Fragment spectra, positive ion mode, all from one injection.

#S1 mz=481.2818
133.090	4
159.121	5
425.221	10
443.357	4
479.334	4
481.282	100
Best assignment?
Best ion formula, uncertain: C32H37N2O2+. This scan alone may not settle the call. tR 495 s.

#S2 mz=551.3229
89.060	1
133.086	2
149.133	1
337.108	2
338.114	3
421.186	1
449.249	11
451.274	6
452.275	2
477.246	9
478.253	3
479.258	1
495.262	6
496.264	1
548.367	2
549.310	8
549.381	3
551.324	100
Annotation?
Precursor loses C4H8 to 495.262. By mass alone: 149.133 C11H17+, 89.060 C4H9O2+. tR 507 s.

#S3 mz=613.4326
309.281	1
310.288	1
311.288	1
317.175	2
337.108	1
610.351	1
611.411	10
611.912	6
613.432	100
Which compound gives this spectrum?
Best ion formula, uncertain: C32H62NaO9+. This ion alone may not settle the call. tR 512 s.

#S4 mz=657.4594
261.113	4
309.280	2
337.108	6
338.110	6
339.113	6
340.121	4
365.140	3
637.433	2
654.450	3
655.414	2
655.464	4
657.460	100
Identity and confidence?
Best ion formula, uncertain: C34H66NaO10+. This scan alone may not settle the call. tR 512 s.

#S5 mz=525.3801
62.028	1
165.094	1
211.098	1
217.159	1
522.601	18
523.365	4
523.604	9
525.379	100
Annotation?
Best ion formula, uncertain: C28H54NaO7+. This scan alone may not settle the call. tR 514 s.

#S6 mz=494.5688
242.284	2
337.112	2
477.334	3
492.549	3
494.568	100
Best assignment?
Composition C34H72N+; not identified further. This scan alone may not settle the call. tR 525 s.

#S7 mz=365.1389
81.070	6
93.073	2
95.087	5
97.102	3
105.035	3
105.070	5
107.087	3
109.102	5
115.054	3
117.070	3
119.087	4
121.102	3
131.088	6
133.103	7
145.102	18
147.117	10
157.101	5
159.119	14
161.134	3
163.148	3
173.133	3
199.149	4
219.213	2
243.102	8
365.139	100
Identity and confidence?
Best ion formula, uncertain: C22H21O5+. tR 526 s.

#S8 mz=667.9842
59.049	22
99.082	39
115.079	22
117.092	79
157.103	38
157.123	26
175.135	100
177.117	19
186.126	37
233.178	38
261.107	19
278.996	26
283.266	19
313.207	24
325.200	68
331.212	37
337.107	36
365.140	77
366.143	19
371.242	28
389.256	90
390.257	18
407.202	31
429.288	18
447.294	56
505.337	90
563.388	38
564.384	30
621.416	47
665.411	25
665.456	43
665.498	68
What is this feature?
By mass alone: 157.123 C9H17O2+, 117.092 C6H13O2+, 59.049 C3H7O+. tR 531 s.

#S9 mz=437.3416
95.086	4	C7H11+
107.087	3
109.101	7	C8H13+
121.103	4
123.117	5	C9H15+
133.102	4	C10H13+
135.080	2	C9H11O+
135.116	10	C10H15+
137.134	2
147.117	3	C11H15+
149.095	10	C10H13O+
149.132	3	C11H17+
159.118	3
161.132	3	C12H17+
163.113	3	C11H15O+
173.133	5	C13H17+
175.147	4
177.129	2	C12H17O+
177.165	6	C13H21+
189.164	7	C14H21+
191.178	4
201.166	2
215.179	4	C16H23+
233.190	9	C16H25O+
235.168	9	C15H23O2+
243.210	3	C18H27+
247.207	3	C17H27O+
269.228	2	C20H29+
285.217	2
287.237	17	C20H31O+
303.232	3	C20H31O2+
405.352	3
419.336	3
420.335	2
423.362	6
437.342	100	precursor
Identity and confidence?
Composition C30H45O2+; not identified further. This scan alone may not settle the call. (p = 0.98). tR 537 s.
Possible structures for C30H44O2 [M+H]+ (probability): CC1CCC2(C)CCC3(C)C(=CC(=O)C4C5(C)C=CC(=O)C(C)(C)C5CCC43C)C2C1C (in silico): 0.08; CC1(C)CCC2(C)CCC3(C)C(=CC(=O)C4C5(C)C=CC(=O)C(C)(C)C5CCC43C)C2C1 (in silico): 0.05; something else: 0.87

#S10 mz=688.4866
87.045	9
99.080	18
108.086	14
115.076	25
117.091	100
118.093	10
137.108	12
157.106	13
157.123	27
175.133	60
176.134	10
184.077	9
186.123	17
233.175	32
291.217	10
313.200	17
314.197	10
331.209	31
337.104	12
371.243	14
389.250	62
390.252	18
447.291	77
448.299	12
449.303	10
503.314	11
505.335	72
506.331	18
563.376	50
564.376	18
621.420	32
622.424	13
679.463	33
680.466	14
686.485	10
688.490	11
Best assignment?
By mass alone: 157.123 C9H17O2+, 137.108 C8H13N2+, 87.045 C4H7O2+. tR 543 s.

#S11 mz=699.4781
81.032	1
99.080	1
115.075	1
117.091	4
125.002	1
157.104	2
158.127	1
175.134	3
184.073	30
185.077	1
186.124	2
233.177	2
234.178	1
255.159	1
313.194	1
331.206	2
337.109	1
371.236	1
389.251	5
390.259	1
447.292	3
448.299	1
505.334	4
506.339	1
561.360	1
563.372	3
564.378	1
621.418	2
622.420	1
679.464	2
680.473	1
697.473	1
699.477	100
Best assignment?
A weak lead: PC 30:4, C38H68NO8P, [M+H]+. What was isolated is the M+1 isotope of that ion. (p = 0.58). tR 543 s.

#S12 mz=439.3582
95.087	9
109.101	7	C8H13+
119.086	6	C9H11+
123.118	9
133.101	7	C10H13+
135.118	6	C10H15+
137.136	5
149.097	7	C10H13O+
149.131	6
175.147	8
189.130	4
189.168	5
205.162	9
205.195	9	C15H25+
215.179	5	C16H23+
233.191	7	C16H25O+
287.239	9	C20H31O+
301.214	8
343.265	5	C23H35O2+ (loss of C7H12)
439.358	100	precursor
Identity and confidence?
Ion C30H47O2+, likely [M+H]+ of C30H46O2; structure open. (p = 0.87). tR 549 s.
Possible structures for C30H46O2 [M+H]+ (probability): Olean-12-ene-3,11-dione, CC1(C)CCC2(C)CCC3(C)C(=CC(=O)C4C5(C)CCC(=O)C(C)(C)C5CCC43C)C2C1: 0.11; CC1CCC2(C)CCC3(C)C(=CC(=O)C4C5(C)CCC(=O)C(C)(C)C5CCC43C)C2C1C: 0.08; something else: 0.81

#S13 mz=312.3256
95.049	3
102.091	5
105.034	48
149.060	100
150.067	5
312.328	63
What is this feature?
Composition C20H42NO+; not identified further. This scan alone may not settle the call. tR 550 s.

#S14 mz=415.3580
79.055	5	C6H7+
81.071	6	C6H9+
93.070	5	C7H9+
95.087	18
97.102	5	C7H13+
105.038	7
105.071	8
121.102	5	C9H13+
123.115	5
135.117	9	C10H15+
145.103	6
149.133	8	C11H17+
157.100	6
159.118	9
161.093	6
163.112	9	C11H15O+
171.117	5	C13H15+
173.128	6
175.110	19
229.158	7	C16H21O+
317.283	5	C22H37O+ (loss of C6H10O)
379.339	11
397.347	24	C28H45O+ (loss of H2O)
398.356	7	C28H46O+•
415.356	100	precursor
What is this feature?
Ion C28H47O2+, likely [M+H]+ of C28H46O2; structure open. This scan alone may not settle the call. (p = 0.77). tR 550 s.
Possible structures for C28H46O2 [M+H]+ (probability): CC(C)C(C)CCC(C)C1CCC2C3C(C=O)=C4CC(O)CCC4(C)C3CCC12C: 0.16; CCC(CCCC1CCC2C3C(=O)C=C4CC(O)CCC4(C)C3CCC12C)C(C)C: 0.09; CC(CCCC(C)(C)C)C1CCC2C3C(=O)C=C4CC(O)CCC4(C)C3CCC12C: 0.07; 7-Ketocampesterol, CC(C)C(C)CCC(C)C1CCC2C3C(=O)C=C4CC(O)CCC4(C)C3CCC12C: 0.06; C=C1C(O)CC(=CC=C2CCCC3(C)C2CCC3C(C)CCCC(C)(C)C)CC1O: 0.04; something else: 0.58

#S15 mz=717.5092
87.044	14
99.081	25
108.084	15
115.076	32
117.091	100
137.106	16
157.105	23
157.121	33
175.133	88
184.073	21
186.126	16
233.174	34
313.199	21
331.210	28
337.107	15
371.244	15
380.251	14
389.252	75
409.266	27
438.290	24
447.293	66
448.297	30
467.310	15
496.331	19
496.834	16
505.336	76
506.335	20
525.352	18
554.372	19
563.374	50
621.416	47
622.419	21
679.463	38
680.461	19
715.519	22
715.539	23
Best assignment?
By mass alone: 115.076 C6H11O2+, 99.081 C6H11O+, 87.044 C4H7O2+. tR 553 s.

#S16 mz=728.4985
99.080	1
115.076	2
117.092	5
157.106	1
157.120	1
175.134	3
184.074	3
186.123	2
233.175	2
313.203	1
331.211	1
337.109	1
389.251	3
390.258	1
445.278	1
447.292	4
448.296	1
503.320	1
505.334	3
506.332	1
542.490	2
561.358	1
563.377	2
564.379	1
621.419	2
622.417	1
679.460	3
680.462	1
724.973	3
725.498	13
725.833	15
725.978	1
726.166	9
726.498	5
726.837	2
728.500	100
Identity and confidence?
By mass alone: 117.092 C6H13O2+, 115.076 C6H11O2+. tR 553 s.

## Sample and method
Organism: Homo sapiens
MS platform: maXis
Preparation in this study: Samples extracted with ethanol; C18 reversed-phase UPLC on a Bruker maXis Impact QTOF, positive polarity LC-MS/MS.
Material: oral cavity swab
Method: C18 RP-UPLC maXis Impact positive mode
Clinical group: healthy late preterm infant
Repository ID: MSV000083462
